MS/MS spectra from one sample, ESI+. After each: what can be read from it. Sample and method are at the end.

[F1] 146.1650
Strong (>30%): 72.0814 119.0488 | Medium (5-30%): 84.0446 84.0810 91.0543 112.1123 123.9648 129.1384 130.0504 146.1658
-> [M+H]+ of C7H19N3, probably spermidine, NCCCCNCCCN. Confidence 0.88.
Ranked candidates for C7H19N3 [M+H]+: spermidine, NCCCCNCCCN, p=0.88 | not listed, p=0.12
Fragment ions: m/z 72.0814 C4H10N+ (piece *CCCCN) | m/z 129.1384 C7H17N2+ loss of NH3 | m/z 146.1658 precursor

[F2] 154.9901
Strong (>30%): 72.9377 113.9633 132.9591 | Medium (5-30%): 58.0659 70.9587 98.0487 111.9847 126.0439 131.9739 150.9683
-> Reads as inorganic or metal-containing ion. Confidence 0.80.

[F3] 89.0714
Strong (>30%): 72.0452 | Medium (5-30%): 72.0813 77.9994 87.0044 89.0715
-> Likely formula C3H8N2O ([M+H]+, ion C3H9N2O+). Confidence 0.79.
Ranked candidates for C3H8N2O [M+H]+: 1,1-Dimethylurea, CN(C)C(N)=O, p=0.07 | beta-alaninamide, NCCC(N)=O, p=0.07 | not listed, p=0.86
Fragment ions: m/z 72.0452 C3H6NO+ loss of NH3 | m/z 89.0715 precursor

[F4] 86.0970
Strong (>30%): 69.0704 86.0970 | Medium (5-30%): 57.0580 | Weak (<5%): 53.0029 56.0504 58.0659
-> Precursor loses NH3 to 69.0704, C2H4 to 58.0659. Low-mass fragments fit 69.0704 C5H9+. No formula scored well. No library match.

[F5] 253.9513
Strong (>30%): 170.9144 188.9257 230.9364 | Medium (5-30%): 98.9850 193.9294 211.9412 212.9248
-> Reads as inorganic or metal-containing ion. Confidence 0.80.

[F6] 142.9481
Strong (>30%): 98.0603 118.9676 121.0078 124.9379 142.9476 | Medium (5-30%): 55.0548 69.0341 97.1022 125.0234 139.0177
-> Precursor loses H2O to 124.9379. No formula scored well. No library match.

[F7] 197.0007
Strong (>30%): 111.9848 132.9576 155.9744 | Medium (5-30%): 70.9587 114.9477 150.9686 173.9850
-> Reads as inorganic or metal-containing ion. Confidence 0.80.

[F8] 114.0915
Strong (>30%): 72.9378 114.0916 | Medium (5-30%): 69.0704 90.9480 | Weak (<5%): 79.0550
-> Tentative composition C6H12NO+.

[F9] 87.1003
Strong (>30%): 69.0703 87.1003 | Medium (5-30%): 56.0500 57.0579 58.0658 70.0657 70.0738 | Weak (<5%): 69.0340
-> No formula scored well. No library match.

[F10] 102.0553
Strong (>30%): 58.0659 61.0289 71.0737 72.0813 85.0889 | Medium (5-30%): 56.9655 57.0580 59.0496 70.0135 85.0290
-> Composition C4H8NO2+; not identified further. This scan alone may not settle the call. Some main peaks are unassigned, so the spectrum may be mixed.

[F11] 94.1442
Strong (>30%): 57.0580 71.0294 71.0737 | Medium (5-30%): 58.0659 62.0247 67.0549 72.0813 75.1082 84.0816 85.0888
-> No formula scored well. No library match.

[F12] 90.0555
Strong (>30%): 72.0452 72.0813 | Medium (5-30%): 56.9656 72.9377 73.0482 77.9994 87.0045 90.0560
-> Likely formula C3H7NO2 ([M+H]+, ion C3H8NO2+). Confidence 0.87.
Ranked candidates for C3H7NO2 [M+H]+: Alanine, CC(N)C(=O)O, p=0.23 | 1-amino-1-hydroxypropan-2-one, CC(=O)C(N)O, p=0.04 | not listed, p=0.73
Fragment ions: m/z 72.0452 C3H6NO+ loss of H2O | m/z 90.0560 precursor

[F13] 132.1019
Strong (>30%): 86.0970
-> [M+H]+ of C6H13NO2; a weak lead is Leucine, CC(C)CC(N)C(=O)O or something close to it. Confidence 0.56.
Ranked candidates for C6H13NO2 [M+H]+: Leucine, CC(C)CC(N)C(=O)O, p=0.56 | Isoleucine, CCC(C)C(N)C(=O)O, p=0.08 | not listed, p=0.36
Fragment ions: m/z 86.0970 C5H12N+ loss of CH2O2

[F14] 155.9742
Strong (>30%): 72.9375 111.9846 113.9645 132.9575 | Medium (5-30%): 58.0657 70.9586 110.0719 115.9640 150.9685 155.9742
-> Reads as inorganic or metal-containing ion. Confidence 0.80.

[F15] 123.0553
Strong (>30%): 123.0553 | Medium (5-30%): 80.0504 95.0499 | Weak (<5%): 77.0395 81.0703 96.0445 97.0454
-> Composition C6H7N2O+; not identified further.

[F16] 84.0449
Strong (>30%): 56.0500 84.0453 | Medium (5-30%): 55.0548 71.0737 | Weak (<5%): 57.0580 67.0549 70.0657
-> Precursor loses CO to 56.0500. Low-mass fragments fit 56.0500 C3H6N+. No formula scored well. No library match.

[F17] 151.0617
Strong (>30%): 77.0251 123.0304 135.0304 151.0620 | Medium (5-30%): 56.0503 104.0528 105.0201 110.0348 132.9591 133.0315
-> Composition C5H12NO2S+; not identified further. What was isolated is the M+1 isotope of that ion.

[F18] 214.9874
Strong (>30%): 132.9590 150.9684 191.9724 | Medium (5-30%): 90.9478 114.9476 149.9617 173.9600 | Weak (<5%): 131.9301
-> Reads as inorganic or metal-containing ion. Confidence 0.80.

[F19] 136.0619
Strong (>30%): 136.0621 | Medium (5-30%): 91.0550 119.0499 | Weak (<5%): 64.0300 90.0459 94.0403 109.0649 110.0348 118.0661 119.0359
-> Composition C5H6N5+; not identified further. May be an in-source fragment.

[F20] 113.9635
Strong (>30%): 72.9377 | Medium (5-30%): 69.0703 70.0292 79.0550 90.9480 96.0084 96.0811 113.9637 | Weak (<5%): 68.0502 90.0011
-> Reads as iron adduct ion (FeC2H4NO+). This scan alone may not settle the call. Confidence 0.94.

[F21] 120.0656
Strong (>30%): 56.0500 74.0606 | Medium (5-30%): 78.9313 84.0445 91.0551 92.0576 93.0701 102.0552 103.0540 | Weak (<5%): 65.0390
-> [M+H]+ of C4H9NO3, probably threonine, CC(O)C(N)C(=O)O. Confidence 0.76.
Ranked candidates for C4H9NO3 [M+H]+: threonine, CC(O)C(N)C(=O)O, p=0.76 | Homoserine, NC(CCO)C(=O)O, p=0.05 | not listed, p=0.19
Fragment ions: m/z 56.0500 C3H6N+ loss of CH2O2 + H2O | m/z 74.0606 C3H8NO+ loss of CH2O2 | m/z 84.0445 C4H6NO+ loss of 2 H2O | m/z 102.0552 C4H8NO2+ loss of H2O

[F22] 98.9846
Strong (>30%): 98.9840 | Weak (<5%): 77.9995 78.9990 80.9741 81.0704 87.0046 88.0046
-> Precursor loses H2O to 80.9741. No formula scored well. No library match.

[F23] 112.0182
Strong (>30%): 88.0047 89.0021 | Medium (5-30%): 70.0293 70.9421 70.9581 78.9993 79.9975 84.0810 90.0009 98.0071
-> No formula scored well. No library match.

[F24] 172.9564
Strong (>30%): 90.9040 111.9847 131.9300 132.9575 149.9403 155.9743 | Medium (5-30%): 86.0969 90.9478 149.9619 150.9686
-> Reads as inorganic or metal-containing ion. Confidence 0.80.

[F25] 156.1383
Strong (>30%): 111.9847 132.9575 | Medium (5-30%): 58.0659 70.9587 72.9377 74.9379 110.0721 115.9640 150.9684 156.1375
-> Composition C9H18NO+; not identified further. Some main peaks are unassigned, so the spectrum may be mixed.

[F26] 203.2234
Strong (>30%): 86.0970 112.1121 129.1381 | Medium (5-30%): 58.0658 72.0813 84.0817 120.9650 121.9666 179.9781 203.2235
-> Tentative composition C10H27N4+. The call may need more than this one scan. Confidence 0.57.
Ranked candidates for C10H26N4 [M+H]+: Spermine, NCCCNCCCCNCCCN, p=0.50 | not listed, p=0.50
Fragment ions: m/z 58.0658 C3H8N+ loss of C7H19N3 | m/z 72.0813 C4H10N+ loss of C6H17N3 | m/z 84.0817 C5H10N+ loss of C5H17N3 | m/z 86.0970 C5H12N+ loss of C5H15N3 | m/z 129.1381 C7H17N2+ loss of C3H10N2 | m/z 203.2235 precursor

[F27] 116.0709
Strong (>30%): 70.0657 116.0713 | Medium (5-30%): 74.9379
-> [M+H]+ of C5H9NO2, probably Proline, O=C(O)C1CCCN1. Class: Carboxylic acids and derivatives. Confidence 0.78.
Ranked candidates for C5H9NO2 [M+H]+: Proline, O=C(O)C1CCCN1, p=0.78 | 2-(prop-1-enylamino)acetic acid, CC=CNCC(=O)O, p=0.03 | not listed, p=0.19
Fragment ions: m/z 70.0657 C4H8N+ pyrrolinium (proline/pyrrolidine immonium) | m/z 116.0713 precursor

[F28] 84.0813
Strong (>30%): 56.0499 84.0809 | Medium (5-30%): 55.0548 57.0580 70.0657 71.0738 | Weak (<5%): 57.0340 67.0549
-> Likely formula C5H9N ([M+H]+, ion C5H10N+). Confidence 0.85.
Fragment ions: m/z 55.0548 C4H7+ loss of CH3N | m/z 56.0499 C3H6N+ loss of C2H4 | m/z 67.0549 C5H7+ loss of NH3 | m/z 70.0657 C4H8N+ loss of CH2 | m/z 84.0809 precursor

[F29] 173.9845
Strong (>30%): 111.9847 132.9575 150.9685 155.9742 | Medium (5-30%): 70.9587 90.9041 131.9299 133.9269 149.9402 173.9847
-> Reads as inorganic or metal-containing ion. Confidence 0.80.

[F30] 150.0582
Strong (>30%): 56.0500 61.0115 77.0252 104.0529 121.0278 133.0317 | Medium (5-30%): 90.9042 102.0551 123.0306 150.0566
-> [M+H]+ of C5H11NO2S, probably Methionine, CSCCC(N)C(=O)O. Confidence 0.87.
Ranked candidates for C5H11NO2S [M+H]+: Methionine, CSCCC(N)C(=O)O, p=0.87 | not listed, p=0.13
Fragment ions: m/z 56.0500 C3H6N+ loss of C2H6O2S | m/z 61.0115 C2H5S+ loss of C3H7NO2 | m/z 102.0551 C4H8NO2+ loss of CH4S | m/z 104.0529 C4H10NS+ loss of CH2O2 | m/z 133.0317 C5H9O2S+ loss of NH3

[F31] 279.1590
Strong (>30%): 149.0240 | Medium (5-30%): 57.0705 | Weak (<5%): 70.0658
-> [M+H]+ of C16H22O4; a weak lead is Dibutyl phthalate, CCCCOC(=O)c1ccccc1C(=O)OCCCC or something close to it. Confidence 0.68.
Ranked candidates for C16H22O4 [M+H]+: Dibutyl phthalate, CCCCOC(=O)c1ccccc1C(=O)OCCCC, p=0.68 | Diisobutyl phthalate, CC(C)COC(=O)c1ccccc1C(=O)OCC(C)C, p=0.09 | not listed, p=0.23
Fragment ions: m/z 57.0705 C4H9+ | m/z 149.0240 C8H5O3+ loss of C8H18O

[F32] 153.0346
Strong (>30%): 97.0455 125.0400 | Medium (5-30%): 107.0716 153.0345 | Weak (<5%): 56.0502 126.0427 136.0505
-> Likely formula C8H5FO2 ([M+H]+, ion C8H6FO2+). Confidence 0.70.
Fragment ions: m/z 97.0455 C6H6F+ loss of C2O2 | m/z 125.0400 C7H6FO+ loss of CO | m/z 153.0345 precursor

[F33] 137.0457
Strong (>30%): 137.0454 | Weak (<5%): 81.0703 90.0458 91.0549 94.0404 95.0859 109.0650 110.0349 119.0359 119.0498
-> [M+H]+ of C5H4N4O, probably Hypoxanthine, Oc1ncnc2nc[nH]c12. Confidence 0.87.
Ranked candidates for C5H4N4O [M+H]+: Hypoxanthine, Oc1ncnc2nc[nH]c12, p=0.87 | not listed, p=0.13
Fragment ions: m/z 94.0404 C4H4N3+ loss of HNCO | m/z 110.0349 C4H4N3O+ loss of HCN | m/z 119.0359 C5H3N4+ loss of H2O | m/z 137.0454 precursor

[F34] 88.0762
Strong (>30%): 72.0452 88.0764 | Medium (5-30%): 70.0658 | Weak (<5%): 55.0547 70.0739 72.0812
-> Likely formula C4H9NO ([M+H]+, ion C4H10NO+). Confidence 0.75.
Ranked candidates for C4H9NO [M+H]+: Dimethylacetamide, CC(=O)N(C)C, p=0.34 | Butyramide, CCCC(N)=O, p=0.14 | Isobutyramide, CC(C)C(N)=O, p=0.11 | 3-aminobut-3-en-1-ol, C=C(N)CCO, p=0.04 | 3-iminobutan-1-ol, CC(=N)CCO, p=0.04 | not listed, p=0.33
Fragment ions: m/z 70.0658 C4H8N+ loss of H2O | m/z 72.0452 C3H6NO+ loss of CH4 | m/z 88.0764 precursor

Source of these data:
Source given for the study: Rattus norvegicus
Instrument: Thermo Q Exactive HF-X Orbitrap
Method: positive ion mode, reversed phase HSS T3
Sample metadata: material: Rat H9C2 cell line; chromatography: Reversed phase; ACQUITY UPLC HSS T3 (100 x 2.1mm,1.8um)
Title: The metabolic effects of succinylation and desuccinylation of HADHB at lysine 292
